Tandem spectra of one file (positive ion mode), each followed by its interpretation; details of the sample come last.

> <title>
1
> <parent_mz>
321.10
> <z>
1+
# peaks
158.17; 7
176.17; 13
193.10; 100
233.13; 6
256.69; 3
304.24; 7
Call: Reads as multiply charged ion. Another ion of the same compound would help confirm this. The spectrum may be mixed. Retention 7.0 min. Collision energy 35.

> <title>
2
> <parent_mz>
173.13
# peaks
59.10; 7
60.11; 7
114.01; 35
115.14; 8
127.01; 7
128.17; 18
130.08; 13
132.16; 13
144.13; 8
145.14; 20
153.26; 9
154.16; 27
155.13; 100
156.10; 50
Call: Best ion formula, uncertain: C8H17N2O2+. This spectrum alone may not be enough to confirm it. The spectrum may be mixed. Retention 11.7 min. Collision energy 35.

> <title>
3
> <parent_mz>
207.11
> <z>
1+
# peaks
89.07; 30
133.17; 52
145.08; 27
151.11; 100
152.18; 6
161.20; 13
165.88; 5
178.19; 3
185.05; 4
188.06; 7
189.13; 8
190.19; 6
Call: Best ion formula, uncertain: C11H15N2O2+. This spectrum alone may not be enough to confirm it. Retention 14.1 min. Collision energy 35.

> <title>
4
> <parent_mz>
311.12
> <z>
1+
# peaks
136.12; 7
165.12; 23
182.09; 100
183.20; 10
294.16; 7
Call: Tentatively Glutamyltyrosine, NC(CCC(=O)NC(Cc1ccc(O)cc1)C(=O)O)C(=O)O (C14H18N2O6, [M+H]+). This spectrum alone may not be enough to confirm it. Retention 14.1 min. Collision energy 35.
Candidates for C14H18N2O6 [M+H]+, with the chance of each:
Glutamyltyrosine, NC(CCC(=O)NC(Cc1ccc(O)cc1)C(=O)O)C(=O)O: 66%
not listed: 34%

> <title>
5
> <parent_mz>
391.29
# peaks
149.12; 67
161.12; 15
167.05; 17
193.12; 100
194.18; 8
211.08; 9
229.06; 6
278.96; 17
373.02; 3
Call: Best ion formula, uncertain: C24H39O4+. This spectrum alone may not be enough to confirm it. Retention 17.1 min. Collision energy 35.
Candidates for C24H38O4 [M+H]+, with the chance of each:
12-Ketolithocholic acid, CC(CCC(=O)O)C1CCC2C3CCC4CC(O)CCC4(C)C3CC(=O)C12C: 18%
3beta-Hydroxy-11-oxo-5beta-cholan-24-oic Acid, CC(CCC(=O)O)C1CCC2C3CCC4CC(O)CCC4(C)C3C(=O)CC12C: 8%
3alpha,7beta-Dihydroxy-5beta-chol-22-en-24-oic Acid, CC(C=CC(=O)O)C1CCC2C3C(O)CC4CC(O)CCC4(C)C3CCC12C: 4%
7beta-Hydroxy-12-oxo-5beta-cholan-24-oic Acid, CC(CCC(=O)O)C1CCC2C3C(O)CC4CCCCC4(C)C3CC(=O)C12C: 3%
not listed: 67%

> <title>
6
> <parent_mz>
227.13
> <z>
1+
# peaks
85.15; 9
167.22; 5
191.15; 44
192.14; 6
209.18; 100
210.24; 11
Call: Best ion formula, uncertain: C12H19O4+. This spectrum alone may not be enough to confirm it. Retention 18.0 min. Collision energy 35.

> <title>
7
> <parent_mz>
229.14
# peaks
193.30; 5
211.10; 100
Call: Best ion formula, uncertain: C12H21O4+. This spectrum alone may not be enough to confirm it. Retention 18.3 min. Collision energy 35.

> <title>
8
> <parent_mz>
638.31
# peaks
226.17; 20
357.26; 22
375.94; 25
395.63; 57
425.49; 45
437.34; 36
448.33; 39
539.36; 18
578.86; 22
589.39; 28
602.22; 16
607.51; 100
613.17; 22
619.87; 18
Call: Reads as multiply charged ion. Another ion of the same compound would help confirm this. The spectrum may be mixed. Retention 29.3 min. Collision energy 35.

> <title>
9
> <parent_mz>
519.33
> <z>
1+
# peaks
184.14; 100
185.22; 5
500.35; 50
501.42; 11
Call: Best ion formula, uncertain: C30H47O7+. This spectrum alone may not be enough to confirm it. Retention 37.2 min. Collision energy 35.

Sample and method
Study organism: Glycine max
Instrument: LTQ-FT (Thermo Fisher Scientific)
Run details: tissue: green seed; organism: Glycine max; cultivar: Kamogawashichiri
Dataset: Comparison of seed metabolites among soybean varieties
